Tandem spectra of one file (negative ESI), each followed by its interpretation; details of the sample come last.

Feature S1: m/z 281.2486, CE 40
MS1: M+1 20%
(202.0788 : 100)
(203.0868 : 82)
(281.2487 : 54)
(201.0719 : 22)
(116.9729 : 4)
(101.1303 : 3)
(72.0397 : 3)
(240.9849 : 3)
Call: Composition C18H33O2-; not identified further. Much of the strong signal is not assigned to this ion. RT 8.4 min.

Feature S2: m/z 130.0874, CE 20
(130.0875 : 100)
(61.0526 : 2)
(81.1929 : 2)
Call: Tentative composition C6H12NO2-. This scan alone may not settle the call. (p = 0.75). RT 8.4 min.
Possible structures for C6H13NO2 [M-H]- (probability): Leucine, CC(C)CC(N)C(=O)O, p=0.19; something else, p=0.81

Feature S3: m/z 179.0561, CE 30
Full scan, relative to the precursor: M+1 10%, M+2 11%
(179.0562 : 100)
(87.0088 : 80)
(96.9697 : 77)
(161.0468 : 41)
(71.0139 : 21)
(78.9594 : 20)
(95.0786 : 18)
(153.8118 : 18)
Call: Likely myo-Inositol, OC1C(O)C(O)C(O)C(O)C1O or a close isomer (C6H12O6, [M-H]-). RT 8.4 min.

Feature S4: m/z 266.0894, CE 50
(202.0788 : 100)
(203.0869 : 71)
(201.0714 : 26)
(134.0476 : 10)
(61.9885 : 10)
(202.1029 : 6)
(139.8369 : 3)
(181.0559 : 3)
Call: Tentative composition C10H12N5O4-. Much of the strong signal is not assigned to this ion. The spectrum may be mixed. RT 8.4 min.

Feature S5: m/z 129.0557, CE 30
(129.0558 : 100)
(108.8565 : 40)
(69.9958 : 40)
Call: Composition C6H9O3-; not identified further. This scan alone may not settle the call. RT 8.4 min.

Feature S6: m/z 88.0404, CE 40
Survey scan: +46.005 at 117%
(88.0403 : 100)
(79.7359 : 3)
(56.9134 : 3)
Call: Tentative composition C3H6NO2-. This scan alone may not settle the call. RT 8.5 min.

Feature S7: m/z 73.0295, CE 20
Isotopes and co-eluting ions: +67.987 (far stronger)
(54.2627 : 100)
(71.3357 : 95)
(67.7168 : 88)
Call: Composition C3H5O2-; not identified further. May be an in-source fragment. Much of the strong signal is not assigned to this ion. RT 8.5 min.

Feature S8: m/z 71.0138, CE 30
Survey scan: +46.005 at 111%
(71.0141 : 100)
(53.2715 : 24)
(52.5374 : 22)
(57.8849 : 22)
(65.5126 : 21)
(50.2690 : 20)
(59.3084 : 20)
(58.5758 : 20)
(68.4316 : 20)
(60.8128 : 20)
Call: Tentative composition C3H3O2-. Much of the strong signal is not assigned to this ion. RT 8.5 min.

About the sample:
Mass spectrometer: Thermo Orbitrap Exploris 120
This injection: run type: pooled QC; material: Tumor cells; chromatography: HILIC; Atlantis Premier BEH Z-HILIC Column (2.1 × 100 mm, 1.7 μm)
Title: Metabolic Flux Analysis of Glycolysis and the Pentose Phosphate Pathway Using U-¹³C-Glucose Stable Isotope Tracing in Wild-type and sgTIGAR HT-29 Cl.16E Cells
Accession: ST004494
